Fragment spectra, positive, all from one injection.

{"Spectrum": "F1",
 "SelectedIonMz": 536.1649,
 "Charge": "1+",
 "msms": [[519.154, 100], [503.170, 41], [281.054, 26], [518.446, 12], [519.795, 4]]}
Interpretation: Likely siloxane background ion. A better scan would help confirm this. Estimated probability 0.93. Elutes at 582 s.

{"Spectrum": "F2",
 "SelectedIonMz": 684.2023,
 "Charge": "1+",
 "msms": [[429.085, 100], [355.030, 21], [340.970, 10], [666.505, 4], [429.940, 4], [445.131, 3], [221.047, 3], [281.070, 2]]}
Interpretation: Likely siloxane background ion. A better scan would help confirm this. Estimated probability 0.93. Elutes at 573 s.

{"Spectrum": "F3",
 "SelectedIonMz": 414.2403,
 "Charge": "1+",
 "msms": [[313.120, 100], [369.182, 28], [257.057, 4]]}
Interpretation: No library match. Ranked ion formulas (unconfirmed): C21H37NO5P+, score 0.17. Mass differences fit C2H7N to 369.182. Elutes at 571 s.

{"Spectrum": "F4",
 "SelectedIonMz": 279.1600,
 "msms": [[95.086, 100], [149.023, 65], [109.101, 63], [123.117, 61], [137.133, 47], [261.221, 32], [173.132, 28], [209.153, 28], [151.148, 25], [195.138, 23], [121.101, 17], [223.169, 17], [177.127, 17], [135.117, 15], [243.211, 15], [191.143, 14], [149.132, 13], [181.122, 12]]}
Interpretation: C16H23O4+; most likely C16H22O4 as [M+H]+. No structure assigned. Class: Benzene and substituted derivatives. Estimated probability 0.94. Elutes at 569 s.
Peaks: 95.086: C7H11+; 109.101: C8H13+; 121.101: C9H13+; 123.117: C9H15+; 135.117: C10H15+; 137.133: C10H17+; 149.023: C8H5O3+; 149.132: C11H17+; 151.148: C11H19+; 173.132: C13H17+; 177.127: C12H17O+; 181.122: C11H17O2+ (C5H6O2 lost); 191.143: C13H19O+ (C3H4O3 lost); 195.138: C12H19O2+ (C4H4O2 lost); 209.153: C13H21O2+ (C3H2O2 lost); 223.169: C14H23O2+ (C2O2 lost)
Structure candidates for C16H22O4 [M+H]+, most likely first: Dibutyl phthalate, CCCCOC(=O)c1ccccc1C(=O)OCCCC (0.30); Diisobutyl phthalate, CC(C)COC(=O)c1ccccc1C(=O)OCC(C)C (0.10); MEHP, CCCCC(CC)COC(=O)c1ccccc1C(=O)O (0.04); other (0.56)

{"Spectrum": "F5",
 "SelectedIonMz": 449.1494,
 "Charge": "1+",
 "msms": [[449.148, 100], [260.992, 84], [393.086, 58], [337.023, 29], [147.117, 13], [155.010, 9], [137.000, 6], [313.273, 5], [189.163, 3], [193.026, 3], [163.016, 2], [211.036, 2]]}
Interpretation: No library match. Ranked ion formulas (unconfirmed): C19H31O8P2+, score 0.09. Mass differences fit C4H8 to 393.086. Small ions: 147.117 C11H15+. Elutes at 720 s.

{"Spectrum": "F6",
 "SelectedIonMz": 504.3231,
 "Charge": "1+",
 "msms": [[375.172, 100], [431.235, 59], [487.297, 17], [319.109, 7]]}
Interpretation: Tentative composition C29H47NO4P+. Estimated probability 0.59. Elutes at 692 s.
Peaks: 319.109: C17H20O4P+; 375.172: C21H28O4P+; 431.235: C25H36O4P+ (C4H11N lost); 487.297: C29H44O4P+ (NH3 lost)
Structure candidates for C29H43O4P [M+NH4]+, most likely first: CC(C)(C)c1cc2c(c(C(C)(C)C)c1)OP(=O)(O)Oc1c(cc(C(C)(C)C)cc1C(C)(C)C)C2 (0.39); other (0.61)

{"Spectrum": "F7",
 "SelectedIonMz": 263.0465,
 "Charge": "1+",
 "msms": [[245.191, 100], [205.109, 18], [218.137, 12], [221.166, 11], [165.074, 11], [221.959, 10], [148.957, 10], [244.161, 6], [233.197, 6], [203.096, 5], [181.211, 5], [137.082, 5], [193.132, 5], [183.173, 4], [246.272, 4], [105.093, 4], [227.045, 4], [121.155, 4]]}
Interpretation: Tentative composition C13H12O4P+. A better scan would help confirm this. Some main peaks are unassigned, so the spectrum may be mixed. Elutes at 646 s.

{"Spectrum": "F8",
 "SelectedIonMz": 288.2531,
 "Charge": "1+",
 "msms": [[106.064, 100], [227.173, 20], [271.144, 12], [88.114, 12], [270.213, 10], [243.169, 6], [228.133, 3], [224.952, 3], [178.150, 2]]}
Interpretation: Ion formula C16H34NO3+; adduct and structure open. A better scan would help confirm this. Elutes at 575 s.

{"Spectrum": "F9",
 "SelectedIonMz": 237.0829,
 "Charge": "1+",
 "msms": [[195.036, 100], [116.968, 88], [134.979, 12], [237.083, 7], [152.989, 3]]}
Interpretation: Probably not a sample metabolite as such: calcium adduct ion, CaC8H21O3S+. Estimated probability 0.93. Elutes at 578 s.

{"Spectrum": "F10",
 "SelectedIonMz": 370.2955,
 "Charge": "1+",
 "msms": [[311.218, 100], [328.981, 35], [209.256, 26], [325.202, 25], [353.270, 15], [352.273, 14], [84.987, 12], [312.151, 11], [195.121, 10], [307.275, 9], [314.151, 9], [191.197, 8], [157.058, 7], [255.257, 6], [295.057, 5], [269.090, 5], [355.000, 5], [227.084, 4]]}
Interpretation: Tentative composition C21H40NO4+. A better scan would help confirm this. Some main peaks are unassigned, so the spectrum may be mixed. Elutes at 610 s.

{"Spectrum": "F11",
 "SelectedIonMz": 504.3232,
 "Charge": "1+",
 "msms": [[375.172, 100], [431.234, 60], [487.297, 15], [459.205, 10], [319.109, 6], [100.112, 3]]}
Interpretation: Tentative composition C29H47NO4P+. Estimated probability 0.59. Elutes at 630 s.
Peaks: 319.109: C17H20O4P+; 375.172: C21H28O4P+; 431.234: C25H36O4P+ (C4H11N lost); 487.297: C29H44O4P+ (NH3 lost)
Structure candidates for C29H43O4P [M+NH4]+, most likely first: CC(C)(C)c1cc2c(c(C(C)(C)C)c1)OP(=O)(O)Oc1c(cc(C(C)(C)C)cc1C(C)(C)C)C2 (0.39); other (0.61)

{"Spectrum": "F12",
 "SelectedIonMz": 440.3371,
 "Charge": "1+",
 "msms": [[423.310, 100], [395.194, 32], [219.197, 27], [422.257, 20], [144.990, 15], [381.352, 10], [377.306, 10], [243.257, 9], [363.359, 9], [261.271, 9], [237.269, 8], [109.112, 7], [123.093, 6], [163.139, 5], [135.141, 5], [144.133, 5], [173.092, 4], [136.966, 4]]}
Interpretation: Tentative composition C25H46NO5+. Estimated probability 0.56. Elutes at 702 s.
Peaks: 219.197: C12H27O3+; 377.306: C24H41O3+ (CH5NO2 lost); 423.310: C25H43O5+ (NH3 lost)
Structure candidates for C25H42O5 [M+NH4]+, most likely first: Amphidinolide T1, C=C1CC(CCC)OC(=O)C(C)CCCCC2OC(CC(=O)C(O)C(C)C1)CC2C (0.07); Amphidinolide T4, C=C1CC(CCC)OC(=O)C(C)CCCCC2OC(CC(O)C(=O)C(C)C1)CC2C (0.03); other (0.90)

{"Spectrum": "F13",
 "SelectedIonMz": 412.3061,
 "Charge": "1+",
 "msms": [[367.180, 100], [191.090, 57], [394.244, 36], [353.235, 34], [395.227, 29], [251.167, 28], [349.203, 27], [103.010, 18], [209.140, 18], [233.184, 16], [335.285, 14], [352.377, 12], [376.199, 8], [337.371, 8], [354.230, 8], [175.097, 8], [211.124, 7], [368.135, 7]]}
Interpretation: Ion formula C23H42NO5+; adduct and structure open. A better scan would help confirm this. Elutes at 593 s.

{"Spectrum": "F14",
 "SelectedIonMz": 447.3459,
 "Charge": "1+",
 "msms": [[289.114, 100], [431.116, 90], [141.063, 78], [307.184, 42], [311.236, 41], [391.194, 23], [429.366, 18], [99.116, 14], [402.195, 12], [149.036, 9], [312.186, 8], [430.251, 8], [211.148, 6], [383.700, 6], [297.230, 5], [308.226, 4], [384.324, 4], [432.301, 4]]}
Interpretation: Tentative composition C28H47O4+. Some main peaks are unassigned, so the spectrum may be mixed. Elutes at 689 s.

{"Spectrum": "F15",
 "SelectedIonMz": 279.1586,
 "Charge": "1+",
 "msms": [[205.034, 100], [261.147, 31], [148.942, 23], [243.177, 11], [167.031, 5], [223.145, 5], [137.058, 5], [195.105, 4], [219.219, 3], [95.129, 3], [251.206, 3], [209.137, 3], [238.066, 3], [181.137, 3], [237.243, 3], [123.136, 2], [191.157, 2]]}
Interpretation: Tentative composition C16H23O4+. Some main peaks are unassigned, so the spectrum may be mixed. Elutes at 672 s.

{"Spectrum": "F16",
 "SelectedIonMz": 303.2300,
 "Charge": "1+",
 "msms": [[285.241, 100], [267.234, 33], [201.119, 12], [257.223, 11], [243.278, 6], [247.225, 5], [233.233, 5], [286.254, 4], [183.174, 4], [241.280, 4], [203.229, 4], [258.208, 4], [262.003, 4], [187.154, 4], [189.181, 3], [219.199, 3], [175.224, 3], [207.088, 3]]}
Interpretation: Tentative composition C20H31O2+. A better scan would help confirm this. Some main peaks are unassigned, so the spectrum may be mixed. Elutes at 564 s.

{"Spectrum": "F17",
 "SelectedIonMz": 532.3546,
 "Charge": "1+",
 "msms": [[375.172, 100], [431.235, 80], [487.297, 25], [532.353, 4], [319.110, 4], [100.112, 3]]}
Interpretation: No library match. Ranked ion formulas (unconfirmed): C31H51NO4P+, score 0.27. Mass differences fit C2H7N to 487.297. Elutes at 614 s.

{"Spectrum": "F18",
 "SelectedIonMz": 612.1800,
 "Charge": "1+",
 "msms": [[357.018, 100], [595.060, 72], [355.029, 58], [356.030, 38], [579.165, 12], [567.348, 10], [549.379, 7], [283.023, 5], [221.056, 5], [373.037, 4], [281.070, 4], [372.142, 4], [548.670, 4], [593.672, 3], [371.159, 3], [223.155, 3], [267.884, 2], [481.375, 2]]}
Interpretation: Likely siloxane background ion. A better scan would help confirm this. Estimated probability 0.93. Elutes at 600 s.

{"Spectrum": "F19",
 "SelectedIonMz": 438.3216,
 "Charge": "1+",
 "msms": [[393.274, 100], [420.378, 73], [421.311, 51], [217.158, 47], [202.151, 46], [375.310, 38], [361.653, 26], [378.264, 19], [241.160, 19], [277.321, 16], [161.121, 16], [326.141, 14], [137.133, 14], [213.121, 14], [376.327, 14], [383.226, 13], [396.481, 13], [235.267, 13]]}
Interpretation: Tentative composition C25H44NO5+. A better scan would help confirm this. Elutes at 609 s.

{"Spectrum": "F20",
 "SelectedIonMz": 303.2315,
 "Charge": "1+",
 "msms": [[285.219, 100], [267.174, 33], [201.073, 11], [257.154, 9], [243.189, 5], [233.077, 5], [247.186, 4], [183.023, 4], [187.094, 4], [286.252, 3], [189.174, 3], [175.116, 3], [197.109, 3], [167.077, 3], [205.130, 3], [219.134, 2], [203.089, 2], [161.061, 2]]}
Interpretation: Tentative composition C20H31O2+. Elutes at 695 s.

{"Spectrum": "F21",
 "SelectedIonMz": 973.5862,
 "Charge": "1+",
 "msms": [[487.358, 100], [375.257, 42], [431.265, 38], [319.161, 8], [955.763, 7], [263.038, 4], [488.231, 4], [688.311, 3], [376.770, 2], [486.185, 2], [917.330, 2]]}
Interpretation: C58H87O8P2+; most likely C29H43O4P as [2M+H]+. No structure assigned. This ion alone may not settle the call. Estimated probability 0.74. Elutes at 668 s.
Peaks: 487.358: C34H47O2+

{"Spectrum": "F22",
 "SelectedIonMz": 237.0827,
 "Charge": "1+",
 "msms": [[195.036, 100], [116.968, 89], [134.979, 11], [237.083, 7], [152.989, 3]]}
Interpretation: Probably not a sample metabolite as such: calcium adduct ion, CaC8H21O3S+. Estimated probability 0.93. Elutes at 675 s.

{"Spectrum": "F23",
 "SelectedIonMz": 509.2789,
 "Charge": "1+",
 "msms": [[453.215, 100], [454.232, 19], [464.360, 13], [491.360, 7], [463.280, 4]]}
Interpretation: C29H43NaO4P+; most likely C29H43O4P as [M+Na]+. No structure assigned. This ion alone may not settle the call. Estimated probability 0.77. Elutes at 650 s.
Peaks: 453.215: C25H35NaO4P+ (C4H8 lost)

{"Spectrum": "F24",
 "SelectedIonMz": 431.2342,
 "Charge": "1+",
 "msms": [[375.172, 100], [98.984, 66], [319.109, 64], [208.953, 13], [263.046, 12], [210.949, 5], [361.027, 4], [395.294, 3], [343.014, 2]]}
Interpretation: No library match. Ranked ion formulas (unconfirmed): C25H36O4P+, score 0.34. Mass differences fit C4H8 to 375.172. Elutes at 642 s.

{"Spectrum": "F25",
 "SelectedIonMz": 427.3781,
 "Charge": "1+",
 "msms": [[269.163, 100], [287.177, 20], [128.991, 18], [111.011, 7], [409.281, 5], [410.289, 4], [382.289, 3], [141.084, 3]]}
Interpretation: Ion formula C26H51O4+; adduct and structure open. A better scan would help confirm this. Some main peaks are unassigned, so the spectrum may be mixed. Elutes at 619 s.

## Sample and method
Organism: Mus musculus
Instrument: LTQ Orbitrap Velos
Time: 1 days
Method: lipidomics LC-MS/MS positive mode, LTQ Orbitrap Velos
Material: lung
Dataset: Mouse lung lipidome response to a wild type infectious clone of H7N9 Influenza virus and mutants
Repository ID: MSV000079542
